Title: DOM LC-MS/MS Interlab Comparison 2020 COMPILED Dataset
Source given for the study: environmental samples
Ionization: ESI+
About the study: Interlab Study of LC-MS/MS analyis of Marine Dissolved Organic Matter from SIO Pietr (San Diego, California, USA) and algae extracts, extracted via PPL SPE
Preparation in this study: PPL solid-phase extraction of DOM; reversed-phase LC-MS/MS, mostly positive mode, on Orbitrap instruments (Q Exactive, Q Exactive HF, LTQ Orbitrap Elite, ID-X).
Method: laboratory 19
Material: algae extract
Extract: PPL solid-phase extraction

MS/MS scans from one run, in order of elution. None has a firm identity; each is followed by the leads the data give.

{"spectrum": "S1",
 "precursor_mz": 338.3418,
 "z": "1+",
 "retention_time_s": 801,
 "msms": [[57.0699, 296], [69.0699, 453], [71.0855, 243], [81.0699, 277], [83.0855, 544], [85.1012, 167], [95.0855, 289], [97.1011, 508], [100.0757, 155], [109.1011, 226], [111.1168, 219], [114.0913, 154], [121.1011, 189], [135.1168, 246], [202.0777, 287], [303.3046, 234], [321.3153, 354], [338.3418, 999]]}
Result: Likely formula C22H43NO ([M+H]+, ion C22H44NO+). (p = 0.95).
Peak assignments: 57.0699 C4H9+; 69.0699 C5H9+; 71.0855 C5H11+; 81.0699 C6H9+; 83.0855 C6H11+; 85.1012 C6H13+; 95.0855 C7H11+; 97.1011 C7H13+; 100.0757 C5H10NO+; 109.1011 C8H13+; 111.1168 C8H15+; 114.0913 C6H12NO+; 135.1168 C10H15+; 303.3046 C22H39+ (H2O + NH3 lost); 321.3153 C22H41O+ (NH3 lost); 338.3418 C22H44NO+ (precursor)

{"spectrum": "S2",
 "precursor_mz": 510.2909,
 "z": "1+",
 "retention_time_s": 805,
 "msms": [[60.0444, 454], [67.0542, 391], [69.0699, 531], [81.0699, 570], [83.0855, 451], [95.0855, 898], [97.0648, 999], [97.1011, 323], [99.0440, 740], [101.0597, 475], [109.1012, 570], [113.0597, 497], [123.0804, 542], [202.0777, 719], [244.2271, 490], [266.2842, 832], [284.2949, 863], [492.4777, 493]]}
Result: Formula candidates: C23H44NO11+ (95% of fragment height). If C23H44NO11+: assigned ions: 284.2949 C18H38NO+, 266.2842 C18H36N+, 244.2271 C14H30NO2+, 113.0597 C6H9O2+, 109.1012 C8H13+, 101.0597 C5H9O2+, 99.0440 C5H7O2+, 97.1011 C7H13+, 97.0648 C6H9O+, 95.0855 C7H11+, 83.0855 C6H11+, 81.0699 C6H9+, 69.0699 C5H9+, 67.0542 C5H7+. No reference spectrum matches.

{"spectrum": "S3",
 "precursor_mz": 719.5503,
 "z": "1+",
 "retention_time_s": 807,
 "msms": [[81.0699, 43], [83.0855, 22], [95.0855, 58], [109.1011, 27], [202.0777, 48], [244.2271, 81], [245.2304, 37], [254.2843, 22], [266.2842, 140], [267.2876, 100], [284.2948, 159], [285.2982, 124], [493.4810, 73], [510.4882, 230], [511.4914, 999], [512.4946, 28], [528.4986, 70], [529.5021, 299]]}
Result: Best ion formula, uncertain: C39H76NO10+. The selected precursor is its M+1 isotope peak.

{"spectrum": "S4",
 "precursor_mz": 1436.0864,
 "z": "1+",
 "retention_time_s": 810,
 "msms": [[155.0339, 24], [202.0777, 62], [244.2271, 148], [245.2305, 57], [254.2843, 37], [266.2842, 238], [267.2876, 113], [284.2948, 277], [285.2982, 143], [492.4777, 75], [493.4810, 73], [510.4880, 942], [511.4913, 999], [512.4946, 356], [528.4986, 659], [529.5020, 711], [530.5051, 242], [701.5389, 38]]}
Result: The ion is C78H151N2O20+. This ion alone may not settle the call.

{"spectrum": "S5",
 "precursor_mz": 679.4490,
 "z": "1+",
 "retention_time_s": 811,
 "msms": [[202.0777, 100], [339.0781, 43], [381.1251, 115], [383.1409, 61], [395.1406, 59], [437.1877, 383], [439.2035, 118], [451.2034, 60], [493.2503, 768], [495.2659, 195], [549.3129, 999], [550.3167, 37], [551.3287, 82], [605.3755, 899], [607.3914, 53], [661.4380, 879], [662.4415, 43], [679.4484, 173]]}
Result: Neutral losses: H2O to 661.4380. Formula candidates: C42H64O5P+ (93% of fragment height); C32H63N4O11+ (93% of fragment height). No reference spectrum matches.

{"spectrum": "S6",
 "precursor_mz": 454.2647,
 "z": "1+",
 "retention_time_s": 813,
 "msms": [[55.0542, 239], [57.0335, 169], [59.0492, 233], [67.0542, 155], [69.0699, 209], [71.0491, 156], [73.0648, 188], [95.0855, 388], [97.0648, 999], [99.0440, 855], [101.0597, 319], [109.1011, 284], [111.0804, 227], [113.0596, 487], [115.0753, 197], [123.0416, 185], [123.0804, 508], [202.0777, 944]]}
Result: Likely formula C20H36O10 ([M+NH4]+, ion C20H40NO10+). (p = 0.85).
Peak assignments: 55.0542 C4H7+; 57.0335 C3H5O+; 59.0492 C3H7O+; 67.0542 C5H7+; 69.0699 C5H9+; 71.0491 C4H7O+; 73.0648 C4H9O+; 95.0855 C7H11+; 97.0648 C6H9O+; 99.0440 C5H7O2+; 101.0597 C5H9O2+; 109.1011 C8H13+; 111.0804 C7H11O+; 113.0596 C6H9O2+; 115.0753 C6H11O2+

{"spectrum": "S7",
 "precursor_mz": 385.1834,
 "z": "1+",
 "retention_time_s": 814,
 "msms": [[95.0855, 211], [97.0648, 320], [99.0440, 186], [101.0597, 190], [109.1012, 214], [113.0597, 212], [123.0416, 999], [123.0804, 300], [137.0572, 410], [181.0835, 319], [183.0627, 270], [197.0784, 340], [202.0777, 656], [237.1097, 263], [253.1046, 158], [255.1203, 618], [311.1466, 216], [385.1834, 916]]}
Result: Best ion formula, uncertain: C17H30NaO8+. (p = 0.62).
Peak assignments: 95.0855 C7H11+; 97.0648 C6H9O+; 99.0440 C5H7O2+; 101.0597 C5H9O2+; 109.1012 C8H13+; 113.0597 C6H9O2+; 123.0416 C5H8NaO2+; 137.0572 C6H10NaO2+; 181.0835 C8H14NaO3+; 183.0627 C7H12NaO4+; 197.0784 C8H14NaO4+; 237.1097 C11H18NaO4+; 253.1046 C11H18NaO5+; 255.1203 C11H20NaO5+; 311.1466 C14H24NaO6+ (C3H6O2 lost); 385.1834 C17H30NaO8+ (precursor)

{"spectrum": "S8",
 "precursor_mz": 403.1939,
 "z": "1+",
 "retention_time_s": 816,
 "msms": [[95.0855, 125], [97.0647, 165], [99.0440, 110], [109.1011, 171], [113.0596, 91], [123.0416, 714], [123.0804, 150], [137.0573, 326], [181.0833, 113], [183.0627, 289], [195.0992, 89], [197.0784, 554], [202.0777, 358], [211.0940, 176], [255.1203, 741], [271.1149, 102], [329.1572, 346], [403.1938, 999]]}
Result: Best ion formula, uncertain: C17H32NaO9+. (p = 0.64).
Peak assignments: 95.0855 C7H11+; 97.0647 C6H9O+; 99.0440 C5H7O2+; 109.1011 C8H13+; 113.0596 C6H9O2+; 123.0416 C5H8NaO2+; 137.0573 C6H10NaO2+; 181.0833 C8H14NaO3+; 183.0627 C7H12NaO4+; 195.0992 C9H16NaO3+; 197.0784 C8H14NaO4+; 211.0940 C9H16NaO4+; 255.1203 C11H20NaO5+; 271.1149 C11H20NaO6+; 329.1572 C14H26NaO7+ (C3H6O2 lost); 403.1938 C17H32NaO9+ (precursor)

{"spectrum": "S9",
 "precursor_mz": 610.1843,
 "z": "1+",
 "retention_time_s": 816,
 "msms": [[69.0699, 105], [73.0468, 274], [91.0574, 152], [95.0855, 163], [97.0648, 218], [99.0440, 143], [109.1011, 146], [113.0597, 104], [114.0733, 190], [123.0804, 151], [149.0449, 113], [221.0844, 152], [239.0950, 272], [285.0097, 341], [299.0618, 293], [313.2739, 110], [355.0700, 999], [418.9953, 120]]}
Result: Likely siloxane background ion. This scan alone may not settle the call. (p = 0.93)

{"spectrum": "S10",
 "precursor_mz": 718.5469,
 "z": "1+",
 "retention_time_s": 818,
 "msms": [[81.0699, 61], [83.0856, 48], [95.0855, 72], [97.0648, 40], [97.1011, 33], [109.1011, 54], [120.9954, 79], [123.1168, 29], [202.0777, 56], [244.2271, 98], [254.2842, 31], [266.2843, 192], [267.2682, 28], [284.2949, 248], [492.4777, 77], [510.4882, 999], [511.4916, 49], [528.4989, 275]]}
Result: Likely formula C39H75NO10 ([M+H]+, ion C39H76NO10+). (p = 0.91).
Possible structures for C39H75NO10 [M+H]+ (probability): CCCCCCCCCCCCCCCC(O)C(COC1OC(C(=O)OC)C(O)C(O)C1O)NC(=O)C(O)CCCCCCCCCCCC: 0.16; not listed: 0.84
Peak assignments: 81.0699 C6H9+; 83.0856 C6H11+; 95.0855 C7H11+; 109.1011 C8H13+; 244.2271 C14H30NO2+; 266.2843 C18H36N+; 284.2949 C18H38NO+; 492.4777 C32H62NO2+; 510.4882 C32H64NO3+; 528.4989 C32H66NO4+

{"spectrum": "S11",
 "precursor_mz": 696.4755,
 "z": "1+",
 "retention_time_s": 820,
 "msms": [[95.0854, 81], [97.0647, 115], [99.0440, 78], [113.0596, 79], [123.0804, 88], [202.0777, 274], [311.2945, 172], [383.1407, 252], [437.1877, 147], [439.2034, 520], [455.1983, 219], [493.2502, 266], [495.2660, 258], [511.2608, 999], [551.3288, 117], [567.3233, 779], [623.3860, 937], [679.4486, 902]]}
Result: Best ion formula, uncertain: C42H67NO5P+. (p = 0.62).
Peak assignments: 95.0854 C7H11+; 97.0647 C6H9O+; 99.0440 C5H7O2+; 113.0596 C6H9O2+; 311.2945 C20H39O2+; 383.1407 C22H24O4P+; 439.2034 C26H32O4P+; 455.1983 C26H32O5P+; 495.2660 C30H40O4P+; 511.2608 C30H40O5P+; 551.3288 C34H48O4P+; 567.3233 C34H48O5P+; 623.3860 C38H56O5P+ (C4H11N lost); 679.4486 C42H64O5P+ (NH3 lost)

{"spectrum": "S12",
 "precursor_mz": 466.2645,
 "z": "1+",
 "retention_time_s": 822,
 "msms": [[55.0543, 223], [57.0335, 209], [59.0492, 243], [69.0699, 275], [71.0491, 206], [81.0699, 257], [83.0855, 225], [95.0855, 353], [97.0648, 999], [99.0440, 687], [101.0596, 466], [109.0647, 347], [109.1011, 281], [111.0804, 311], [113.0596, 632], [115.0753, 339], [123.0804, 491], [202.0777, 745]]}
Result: Likely formula C21H36O10 ([M+NH4]+, ion C21H40NO10+). (p = 0.76).
Peak assignments: 55.0543 C4H7+; 57.0335 C3H5O+; 59.0492 C3H7O+; 69.0699 C5H9+; 71.0491 C4H7O+; 81.0699 C6H9+; 83.0855 C6H11+; 95.0855 C7H11+; 97.0648 C6H9O+; 99.0440 C5H7O2+; 101.0596 C5H9O2+; 109.0647 C7H9O+; 109.1011 C8H13+; 111.0804 C7H11O+; 113.0596 C6H9O2+; 115.0753 C6H11O2+

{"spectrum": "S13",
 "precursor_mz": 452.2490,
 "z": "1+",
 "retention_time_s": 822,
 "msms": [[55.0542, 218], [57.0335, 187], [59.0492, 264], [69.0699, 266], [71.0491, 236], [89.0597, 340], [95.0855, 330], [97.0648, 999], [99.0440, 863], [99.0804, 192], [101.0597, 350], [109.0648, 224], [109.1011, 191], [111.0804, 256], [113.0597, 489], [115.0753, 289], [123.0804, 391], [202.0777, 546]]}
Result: Best ion formula, uncertain: C20H38NO10+. This ion alone may not settle the call. (p = 0.84).
Peak assignments: 55.0542 C4H7+; 57.0335 C3H5O+; 59.0492 C3H7O+; 69.0699 C5H9+; 71.0491 C4H7O+; 89.0597 C4H9O2+; 95.0855 C7H11+; 97.0648 C6H9O+; 99.0440 C5H7O2+; 99.0804 C6H11O+; 101.0597 C5H9O2+; 109.0648 C7H9O+; 109.1011 C8H13+; 111.0804 C7H11O+; 113.0597 C6H9O2+; 115.0753 C6H11O2+

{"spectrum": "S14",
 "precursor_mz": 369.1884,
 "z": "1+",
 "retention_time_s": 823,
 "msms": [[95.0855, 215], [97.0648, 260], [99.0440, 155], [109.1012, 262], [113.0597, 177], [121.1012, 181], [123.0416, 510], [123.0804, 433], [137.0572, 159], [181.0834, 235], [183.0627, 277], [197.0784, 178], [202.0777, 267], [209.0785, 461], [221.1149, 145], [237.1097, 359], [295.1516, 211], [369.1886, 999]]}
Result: Likely formula C17H30O7 ([M+Na]+, ion C17H30NaO7+). (p = 0.81).
Peak assignments: 95.0855 C7H11+; 97.0648 C6H9O+; 99.0440 C5H7O2+; 109.1012 C8H13+; 113.0597 C6H9O2+; 123.0416 C5H8NaO2+; 137.0572 C6H10NaO2+; 181.0834 C8H14NaO3+; 183.0627 C7H12NaO4+; 197.0784 C8H14NaO4+; 209.0785 C9H14NaO4+; 221.1149 C11H18NaO3+; 237.1097 C11H18NaO4+; 295.1516 C14H24NaO5+ (C3H6O2 lost); 369.1886 C17H30NaO7+ (precursor)

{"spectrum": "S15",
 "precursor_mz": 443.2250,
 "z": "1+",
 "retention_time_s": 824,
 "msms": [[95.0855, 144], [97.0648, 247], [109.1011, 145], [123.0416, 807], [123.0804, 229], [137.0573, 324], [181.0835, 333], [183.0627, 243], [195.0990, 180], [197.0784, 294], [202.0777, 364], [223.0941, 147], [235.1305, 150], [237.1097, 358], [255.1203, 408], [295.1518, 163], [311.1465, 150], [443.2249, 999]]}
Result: Likely formula C20H36O9 ([M+Na]+, ion C20H36NaO9+). (p = 0.73).
Peak assignments: 95.0855 C7H11+; 97.0648 C6H9O+; 109.1011 C8H13+; 123.0416 C5H8NaO2+; 137.0573 C6H10NaO2+; 181.0835 C8H14NaO3+; 183.0627 C7H12NaO4+; 195.0990 C9H16NaO3+; 197.0784 C8H14NaO4+; 223.0941 C10H16NaO4+; 235.1305 C12H20NaO3+; 237.1097 C11H18NaO4+; 255.1203 C11H20NaO5+; 295.1518 C14H24NaO5+; 311.1465 C14H24NaO6+; 443.2249 C20H36NaO9+ (precursor)

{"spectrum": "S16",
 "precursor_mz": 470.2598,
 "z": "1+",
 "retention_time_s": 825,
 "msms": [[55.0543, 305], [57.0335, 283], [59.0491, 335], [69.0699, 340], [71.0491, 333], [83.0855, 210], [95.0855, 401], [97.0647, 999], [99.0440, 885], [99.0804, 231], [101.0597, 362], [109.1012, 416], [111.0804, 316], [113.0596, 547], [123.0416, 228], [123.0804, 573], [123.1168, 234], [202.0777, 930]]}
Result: Likely formula C20H36O11 ([M+NH4]+, ion C20H40NO11+). (p = 0.87).
Peak assignments: 55.0543 C4H7+; 57.0335 C3H5O+; 59.0491 C3H7O+; 69.0699 C5H9+; 71.0491 C4H7O+; 83.0855 C6H11+; 95.0855 C7H11+; 97.0647 C6H9O+; 99.0440 C5H7O2+; 99.0804 C6H11O+; 101.0597 C5H9O2+; 109.1012 C8H13+; 111.0804 C7H11O+; 113.0596 C6H9O2+

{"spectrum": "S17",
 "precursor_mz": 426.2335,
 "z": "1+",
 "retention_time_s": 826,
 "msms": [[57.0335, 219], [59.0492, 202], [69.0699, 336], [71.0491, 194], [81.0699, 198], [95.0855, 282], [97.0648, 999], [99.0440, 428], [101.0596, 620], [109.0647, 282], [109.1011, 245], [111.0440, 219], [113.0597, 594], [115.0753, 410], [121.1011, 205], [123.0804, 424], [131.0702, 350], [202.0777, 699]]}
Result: Likely formula C18H32O10 ([M+NH4]+, ion C18H36NO10+). (p = 0.76).
Peak assignments: 57.0335 C3H5O+; 59.0492 C3H7O+; 69.0699 C5H9+; 71.0491 C4H7O+; 81.0699 C6H9+; 95.0855 C7H11+; 97.0648 C6H9O+; 99.0440 C5H7O2+; 101.0596 C5H9O2+; 109.0647 C7H9O+; 109.1011 C8H13+; 111.0440 C6H7O2+; 113.0597 C6H9O2+; 115.0753 C6H11O2+; 131.0702 C6H11O3+

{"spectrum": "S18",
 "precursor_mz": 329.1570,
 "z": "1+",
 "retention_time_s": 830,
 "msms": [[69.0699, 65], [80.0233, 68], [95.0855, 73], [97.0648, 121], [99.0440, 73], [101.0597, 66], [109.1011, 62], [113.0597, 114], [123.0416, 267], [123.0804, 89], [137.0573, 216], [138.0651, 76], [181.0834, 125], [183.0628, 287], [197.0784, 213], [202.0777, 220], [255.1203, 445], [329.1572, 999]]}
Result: Likely formula C14H26O7 ([M+Na]+, ion C14H26NaO7+). (p = 0.81).
Peak assignments: 69.0699 C5H9+; 95.0855 C7H11+; 97.0648 C6H9O+; 99.0440 C5H7O2+; 101.0597 C5H9O2+; 109.1011 C8H13+; 113.0597 C6H9O2+; 123.0416 C5H8NaO2+; 137.0573 C6H10NaO2+; 181.0834 C8H14NaO3+; 183.0628 C7H12NaO4+; 197.0784 C8H14NaO4+; 255.1203 C11H20NaO5+ (C3H6O2 lost); 329.1572 C14H26NaO7+ (precursor)

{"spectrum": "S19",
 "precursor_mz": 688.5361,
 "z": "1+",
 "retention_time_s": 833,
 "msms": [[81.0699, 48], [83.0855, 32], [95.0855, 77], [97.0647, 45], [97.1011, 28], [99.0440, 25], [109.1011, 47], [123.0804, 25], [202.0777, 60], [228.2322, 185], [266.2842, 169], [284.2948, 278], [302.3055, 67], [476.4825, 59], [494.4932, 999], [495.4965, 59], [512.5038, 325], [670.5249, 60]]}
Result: Likely alpha-glucuronyl ceramide, CCCCCCCCCCCCCCCC(O)C(COC1OC(C(=O)O)C(O)C(O)C1O)NC(=O)CCCCCCCCCCCCC or a close isomer (C38H73NO9, [M+H]+). (p = 0.74).
Possible structures for C38H73NO9 [M+H]+ (probability): alpha-glucuronyl ceramide, CCCCCCCCCCCCCCCC(O)C(COC1OC(C(=O)O)C(O)C(O)C1O)NC(=O)CCCCCCCCCCCCC: 0.74; not listed: 0.26
Peak assignments: 81.0699 C6H9+; 95.0855 C7H11+; 97.0647 C6H9O+; 109.1011 C8H13+; 228.2322 C14H30NO+; 266.2842 C18H36N+; 284.2948 C18H38NO+; 302.3055 C18H40NO2+; 476.4825 C32H62NO+; 494.4932 C32H64NO2+; 512.5038 C32H66NO3+; 670.5249 C38H72NO8+ (H2O lost)

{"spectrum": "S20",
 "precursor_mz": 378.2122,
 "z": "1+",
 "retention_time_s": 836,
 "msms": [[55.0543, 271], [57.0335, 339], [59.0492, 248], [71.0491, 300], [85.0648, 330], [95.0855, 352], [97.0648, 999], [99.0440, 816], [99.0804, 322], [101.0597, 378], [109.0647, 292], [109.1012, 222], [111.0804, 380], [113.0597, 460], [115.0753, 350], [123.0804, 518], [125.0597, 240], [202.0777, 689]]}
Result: Likely formula C17H28O8 ([M+NH4]+, ion C17H32NO8+). (p = 0.86).
Possible structures for C17H28O8 [M+NH4]+ (probability): C(OCC(COCC1CO1)(COCC1CO1)COCC1CO1)C1CO1: 0.13; not listed: 0.87
Peak assignments: 55.0543 C4H7+; 57.0335 C3H5O+; 59.0492 C3H7O+; 71.0491 C4H7O+; 85.0648 C5H9O+; 95.0855 C7H11+; 97.0648 C6H9O+; 99.0440 C5H7O2+; 99.0804 C6H11O+; 101.0597 C5H9O2+; 109.0647 C7H9O+; 109.1012 C8H13+; 111.0804 C7H11O+; 113.0597 C6H9O2+; 115.0753 C6H11O2+; 125.0597 C7H9O2+

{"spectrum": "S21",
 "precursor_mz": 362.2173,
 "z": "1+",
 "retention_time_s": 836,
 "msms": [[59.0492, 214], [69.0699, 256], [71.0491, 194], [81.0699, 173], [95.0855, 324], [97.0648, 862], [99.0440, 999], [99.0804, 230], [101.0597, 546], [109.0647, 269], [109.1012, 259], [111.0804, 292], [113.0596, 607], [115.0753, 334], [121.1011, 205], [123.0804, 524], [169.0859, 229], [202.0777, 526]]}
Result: Likely formula C17H28O7 ([M+NH4]+, ion C17H32NO7+). (p = 0.86).
Peak assignments: 59.0492 C3H7O+; 69.0699 C5H9+; 71.0491 C4H7O+; 81.0699 C6H9+; 95.0855 C7H11+; 97.0648 C6H9O+; 99.0440 C5H7O2+; 99.0804 C6H11O+; 101.0597 C5H9O2+; 109.0647 C7H9O+; 109.1012 C8H13+; 111.0804 C7H11O+; 113.0596 C6H9O2+; 115.0753 C6H11O2+; 169.0859 C9H13O3+

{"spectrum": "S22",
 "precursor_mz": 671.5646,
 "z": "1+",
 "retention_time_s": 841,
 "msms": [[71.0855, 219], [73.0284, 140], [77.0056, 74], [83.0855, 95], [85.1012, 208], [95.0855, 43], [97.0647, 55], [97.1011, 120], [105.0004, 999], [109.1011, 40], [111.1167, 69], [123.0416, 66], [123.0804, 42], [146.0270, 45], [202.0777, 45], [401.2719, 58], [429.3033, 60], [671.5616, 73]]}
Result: Likely formula C40H78O5S ([M+H]+, ion C40H79O5S+). (p = 0.77).
Peak assignments: 71.0855 C5H11+; 73.0284 C3H5O2+; 77.0056 C2H5OS+; 83.0855 C6H11+; 85.1012 C6H13+; 95.0855 C7H11+; 97.0647 C6H9O+; 97.1011 C7H13+; 105.0004 C3H5O2S+; 111.1167 C8H15+; 401.2719 C22H41O4S+; 429.3033 C24H45O4S+; 671.5616 C40H79O5S+ (precursor)

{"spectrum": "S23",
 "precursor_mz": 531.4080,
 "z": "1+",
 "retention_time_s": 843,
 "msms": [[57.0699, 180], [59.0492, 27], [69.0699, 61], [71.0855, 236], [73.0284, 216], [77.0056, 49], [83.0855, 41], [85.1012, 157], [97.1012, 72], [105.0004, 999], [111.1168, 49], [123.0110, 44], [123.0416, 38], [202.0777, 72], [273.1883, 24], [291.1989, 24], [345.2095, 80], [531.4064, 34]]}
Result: Likely CCCCCCCCCCCCOC(=O)CCSCCC(=O)OCCCCCCC(O)CCCCC or a close isomer (C30H58O5S, [M+H]+). (p = 0.86).
Possible structures for C30H58O5S [M+H]+ (probability): Didodecyl 3,3'-sulphinylbispropionate, CCCCCCCCCCCCOC(=O)CC[S+]([O-])CCC(=O)OCCCCCCCCCCCC: 0.30; CCCCCCCCCCCCOC(=O)CCSCCC(=O)OCCCCCCC(O)CCCCC: 0.05; CCCCCCCCCCCCOC(=O)CCSCC(O)C(=O)OCCCCCCCCCCCC: 0.04; CC(C)CCCCCCCCCOC(=O)CC[S+]([O-])CCC(=O)OCCCCCCCCCC(C)C (in silico): 0.03; CCCCCCCCCCCCOC(=O)CCSCCC(=O)OCCCCCCCCCCCCO (in silico): 0.03; not listed: 0.55
Peak assignments: 57.0699 C4H9+; 69.0699 C5H9+; 71.0855 C5H11+; 73.0284 C3H5O2+; 77.0056 C2H5OS+; 83.0855 C6H11+; 85.1012 C6H13+; 97.1012 C7H13+; 105.0004 C3H5O2S+; 111.1168 C8H15+; 123.0110 C3H7O3S+; 345.2095 C18H33O4S+; 531.4064 C30H59O5S+ (precursor)

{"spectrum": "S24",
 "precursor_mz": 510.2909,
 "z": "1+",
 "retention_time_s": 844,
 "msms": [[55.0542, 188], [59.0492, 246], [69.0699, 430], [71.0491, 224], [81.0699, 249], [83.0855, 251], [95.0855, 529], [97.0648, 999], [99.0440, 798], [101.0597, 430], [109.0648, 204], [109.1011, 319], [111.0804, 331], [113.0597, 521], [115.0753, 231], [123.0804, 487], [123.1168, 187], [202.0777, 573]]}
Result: Small ions: 115.0753 C6H11O2+, 113.0597 C6H9O2+, 111.0804 C7H11O+, 109.1011 C8H13+, 109.0648 C7H9O+, 101.0597 C5H9O2+, 99.0440 C5H7O2+, 97.0648 C6H9O+, 95.0855 C7H11+, 83.0855 C6H11+, 81.0699 C6H9+, 71.0491 C4H7O+, 69.0699 C5H9+, 59.0492 C3H7O+, 55.0542 C4H7+. No formula scored well. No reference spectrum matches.

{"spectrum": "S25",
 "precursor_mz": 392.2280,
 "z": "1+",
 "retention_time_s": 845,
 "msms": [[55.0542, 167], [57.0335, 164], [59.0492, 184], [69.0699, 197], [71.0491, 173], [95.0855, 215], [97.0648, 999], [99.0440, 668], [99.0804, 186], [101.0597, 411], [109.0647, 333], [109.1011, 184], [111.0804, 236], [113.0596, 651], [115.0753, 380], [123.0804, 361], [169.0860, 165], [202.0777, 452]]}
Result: Likely formula C18H30O8 ([M+NH4]+, ion C18H34NO8+). (p = 0.82).
Peak assignments: 55.0542 C4H7+; 57.0335 C3H5O+; 59.0492 C3H7O+; 69.0699 C5H9+; 71.0491 C4H7O+; 95.0855 C7H11+; 97.0648 C6H9O+; 99.0440 C5H7O2+; 99.0804 C6H11O+; 101.0597 C5H9O2+; 109.0647 C7H9O+; 109.1011 C8H13+; 111.0804 C7H11O+; 113.0596 C6H9O2+; 115.0753 C6H11O2+; 169.0860 C9H13O3+
